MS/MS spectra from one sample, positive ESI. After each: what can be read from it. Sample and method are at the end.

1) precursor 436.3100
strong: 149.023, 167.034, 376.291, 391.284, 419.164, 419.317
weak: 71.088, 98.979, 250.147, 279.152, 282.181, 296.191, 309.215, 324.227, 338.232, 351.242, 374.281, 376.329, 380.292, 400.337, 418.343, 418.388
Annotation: Precursor loses C2H4O2 to 376.291. Formula: undetermined. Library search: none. Retention 269 s.

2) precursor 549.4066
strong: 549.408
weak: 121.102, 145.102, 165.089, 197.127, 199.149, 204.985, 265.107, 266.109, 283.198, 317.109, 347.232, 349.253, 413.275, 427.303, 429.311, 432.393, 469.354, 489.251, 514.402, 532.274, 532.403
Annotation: By mass alone: 145.102 C11H13+, 121.102 C9H13+. Formula: undetermined. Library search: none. Retention 272 s.

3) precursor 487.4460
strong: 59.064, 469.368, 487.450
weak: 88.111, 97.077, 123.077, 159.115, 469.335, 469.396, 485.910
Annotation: By mass alone: 97.077 C5H9N2+, 88.111 C5H14N+. Formula: undetermined. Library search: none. Retention 274 s.

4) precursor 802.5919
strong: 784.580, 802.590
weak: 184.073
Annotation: Likely formula C44H84NO9P ([M+H]+, ion C44H85NO9P+). Class: Glycerophospholipids. (p = 0.80). Retention 288 s.
Peak assignments: 184.073 = C5H15NO4P+; 784.580 = C44H83NO8P+ (H2O lost); 802.590 = C44H85NO9P+ precursor

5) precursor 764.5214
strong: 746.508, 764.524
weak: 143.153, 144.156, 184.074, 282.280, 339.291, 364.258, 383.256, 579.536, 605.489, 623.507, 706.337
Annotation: Likely formula C43H74NO8P ([M+H]+, ion C43H75NO8P+). (p = 0.87). Retention 293 s.
Peak assignments: 184.074 = C5H15NO4P+; 282.280 = C18H36NO+; 579.536 = C37H71O4+; 623.507 = C41H67O4+; 746.508 = C43H73NO7P+ (H2O lost); 764.524 = C43H75NO8P+ precursor

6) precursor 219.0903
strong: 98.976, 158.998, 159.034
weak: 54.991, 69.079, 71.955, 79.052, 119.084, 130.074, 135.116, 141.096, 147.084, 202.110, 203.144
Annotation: Reads as metal adduct ion. (p = 0.71). Retention 302 s.

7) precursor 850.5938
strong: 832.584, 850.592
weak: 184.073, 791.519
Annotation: Likely the lipid PC 40:6;O (C48H84NO9P, [M+H]+). (p = 0.86). Retention 305 s.
Peak assignments: 184.073 = C5H15NO4P+; 832.584 = C48H83NO8P+ (H2O lost); 850.592 = C48H85NO9P+ precursor

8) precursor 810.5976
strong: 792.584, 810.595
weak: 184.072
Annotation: Tentative composition C46H85NO8P+. Retention 311 s.

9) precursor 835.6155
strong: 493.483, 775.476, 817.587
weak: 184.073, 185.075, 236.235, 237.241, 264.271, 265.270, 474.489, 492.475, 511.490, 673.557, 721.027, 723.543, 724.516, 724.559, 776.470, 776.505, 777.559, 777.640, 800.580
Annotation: A weak lead: PC 36:2;O2, C44H84NO10P, [M+NH4]+. (p = 0.56). Retention 311 s.
Peak assignments: 184.073 = C5H15NO4P+; 492.475 = C32H62NO2+; 724.516 = C37H75NO10P+; 817.587 = C44H84NO10P+•

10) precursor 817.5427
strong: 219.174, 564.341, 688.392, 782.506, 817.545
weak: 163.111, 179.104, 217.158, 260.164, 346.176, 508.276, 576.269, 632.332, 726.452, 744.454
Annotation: Likely formula C48H69N3O7 ([M+NH4]+, ion C48H73N4O7+). Class: Benzene and substituted derivatives. (p = 0.74). Retention 316 s.
Peak assignments: 217.158 = C15H21O+; 219.174 = C15H23O+; 260.164 = C16H22NO2+; 346.176 = C18H24N3O4+; 564.341 = C33H46N3O5+; 632.332 = C36H46N3O7+; 688.392 = C40H54N3O7+; 744.454 = C44H62N3O7+ (C4H11N lost); 782.506 = C48H68N3O6+ (H2O + NH3 lost); 817.545 = C48H73N4O7+ precursor
Chance of each structure for C48H69N3O7 [M+NH4]+: 0.12 CC(C)(C)c1cc(Cn2c(=O)n(Cc3cc(C(C)(C)C)c(O)c(C(C)(C)C)c3)c(=O)n(C(O)c3cc(C(C)(C)C)c(O)c(C(C)(C)C)c3)c2=O)cc(C(C)(C)C)c1O (in silico); 0.04 CC(C)(C)c1cc(Cn2c(=O)n(Cc3cc(C(C)(C)C)c(O)c(C(C)(C)C)c3)c(=O)n(Cc3cc(C(C)(C)C)c(O)c(C(C)(C)CO)c3)c2=O)cc(C(C)(C)C)c1O (in silico); 0.84 something else

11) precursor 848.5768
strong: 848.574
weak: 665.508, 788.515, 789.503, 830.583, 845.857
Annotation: Likely the lipid PC 38:4;O (C46H84NO9P, [M+Na]+). (p = 0.88). Retention 322 s.
Peak assignments: 789.503 = C43H75NaO9P+ (C3H9N lost); 848.574 = C46H84NNaO9P+ precursor

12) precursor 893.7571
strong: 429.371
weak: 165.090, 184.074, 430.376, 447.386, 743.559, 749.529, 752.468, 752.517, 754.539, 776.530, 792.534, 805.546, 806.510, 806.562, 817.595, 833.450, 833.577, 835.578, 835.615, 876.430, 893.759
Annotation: Tentative composition C58H101O6+. (p = 0.51). Retention 327 s.
Peak assignments: 165.090 = C10H13O2+; 429.371 = C29H49O2+; 447.386 = C29H51O3+; 893.759 = C58H101O6+ precursor

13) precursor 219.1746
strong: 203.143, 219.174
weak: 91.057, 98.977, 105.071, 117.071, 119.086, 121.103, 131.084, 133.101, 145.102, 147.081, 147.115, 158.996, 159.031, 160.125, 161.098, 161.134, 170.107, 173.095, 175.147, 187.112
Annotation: By mass alone: 145.102 C11H13+, 133.101 C10H13+, 119.086 C9H11+, 117.071 C9H9+. Formula: undetermined. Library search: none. Retention 336 s.

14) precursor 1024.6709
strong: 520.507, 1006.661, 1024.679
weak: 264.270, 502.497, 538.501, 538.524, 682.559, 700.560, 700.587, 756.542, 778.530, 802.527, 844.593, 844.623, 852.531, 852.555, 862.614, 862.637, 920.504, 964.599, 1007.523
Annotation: [M+H]+ of C52H97NO18; a weak lead is iGb3Cer d18:1/16:0, CCCCCCCCCCCCCC=CC(O)C(COC1OC(CO)C(OC2OC(CO)C(O)C(OC3OC(CO)C(O)C(O)C3O)C2O)C(O)C1O)NC(=O)CCCCCCCCCCCCCCC or something close to it. Class: Sphingolipids. (p = 0.53). Retention 340 s.
Peak assignments: 264.270 = C18H34N+; 502.497 = C34H64NO+; 682.559 = C40H76NO7+; 756.542 = C38H78NO13+; 778.530 = C40H76NO13+; 844.593 = C49H82NO10+; 844.623 = C47H88O12+•; 852.531 = C42H78NO16+; 852.555 = C39H82NO18+; 1006.661 = C52H96NO17+ (H2O lost); 1024.679 = C52H98NO18+ precursor
Chance of each structure for C52H97NO18 [M+H]+: 0.27 CCCCCCCCCCCCCC=CC(O)C(COC1OC(CO)C(OC2OC(CO)C(OC3OC(CO)C(O)C(O)C3O)C(O)C2O)C(O)C1O)NC(=O)CCCCCCCCCCCCCCC; 0.07 iGb3Cer d18:1/16:0, CCCCCCCCCCCCCC=CC(O)C(COC1OC(CO)C(OC2OC(CO)C(O)C(OC3OC(CO)C(O)C(O)C3O)C2O)C(O)C1O)NC(=O)CCCCCCCCCCCCCCC; 0.04 CCCCCCCCCCCCCC=CC(O)C(COC1OC(COC2OC(COC3OC(CO)C(O)C(O)C3O)C(O)C(O)C2O)C(O)C(O)C1O)NC(=O)CCCCCCCCCCCCCCC; 0.62 something else

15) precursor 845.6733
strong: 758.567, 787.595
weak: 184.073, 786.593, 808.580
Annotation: Tentative composition C47H94N2O8P+. Retention 375 s.
Peak assignments: 184.073 = C5H15NO4P+; 758.567 = C42H81NO8P+ (C5H13N lost); 787.595 = C43H84N2O8P+ (C4H10 lost)

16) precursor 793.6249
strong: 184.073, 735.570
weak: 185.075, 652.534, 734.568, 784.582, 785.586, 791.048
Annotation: A weak lead: SM 41:5;O2, C46H85N2O6P, [M+H]+. (p = 0.65). Retention 388 s.
Peak assignments: 184.073 = C5H15NO4P+; 735.570 = C44H80O6P+ (C2H6N2 lost)

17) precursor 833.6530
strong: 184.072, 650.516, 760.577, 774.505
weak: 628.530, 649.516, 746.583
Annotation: Likely the lipid SM 44:6;O2 (C49H89N2O6P, [M+H]+). (p = 0.75). Retention 393 s.
Peak assignments: 650.516 = C38H71N2O4P+•; 746.583 = C45H81NO5P+ (C4H9NO lost); 760.577 = C46H81O6P+•

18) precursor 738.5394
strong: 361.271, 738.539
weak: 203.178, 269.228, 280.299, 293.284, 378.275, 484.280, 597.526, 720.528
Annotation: Composition C42H77NO7P+; not identified further. (p = 1.00). Retention 412 s.
Peak assignments: 378.275 = C19H41NO4P+; 484.280 = C25H43NO6P+; 597.526 = C40H69O3+; 738.539 = C42H77NO7P+ precursor

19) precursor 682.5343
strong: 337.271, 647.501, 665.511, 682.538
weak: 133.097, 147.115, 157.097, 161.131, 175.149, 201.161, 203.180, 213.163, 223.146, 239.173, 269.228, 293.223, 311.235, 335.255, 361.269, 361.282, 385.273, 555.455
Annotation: Precursor loses NH3 to 665.511, H2O + NH3 to 647.501. Formula: undetermined. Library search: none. Retention 425 s.

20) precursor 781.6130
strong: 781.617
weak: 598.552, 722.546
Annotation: Likely formula C43H87N2O6P ([M+Na]+, ion C43H87N2NaO6P+). (p = 0.95). Retention 426 s.
Peak assignments: 598.552 = C38H73NNaO2+; 722.546 = C40H78NNaO6P+ (C3H9N lost); 781.617 = C43H87N2NaO6P+ precursor

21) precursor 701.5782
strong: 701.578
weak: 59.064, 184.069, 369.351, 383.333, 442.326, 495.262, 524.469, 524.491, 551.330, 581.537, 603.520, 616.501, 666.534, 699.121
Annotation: Tentative composition C43H77N2O5+. This ion alone may not settle the call. Retention 451 s.

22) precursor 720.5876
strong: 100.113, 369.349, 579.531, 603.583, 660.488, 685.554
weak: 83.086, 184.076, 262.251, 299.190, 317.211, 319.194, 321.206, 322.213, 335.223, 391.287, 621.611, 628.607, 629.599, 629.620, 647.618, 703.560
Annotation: Precursor loses H2O + NH3 to 685.554. By mass alone: 100.113 C6H14N+, 83.086 C6H11+. Formula candidates: C45H79NNaO4+ 0.09. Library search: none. Retention 482 s.

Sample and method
Run type: pooled QC
Study: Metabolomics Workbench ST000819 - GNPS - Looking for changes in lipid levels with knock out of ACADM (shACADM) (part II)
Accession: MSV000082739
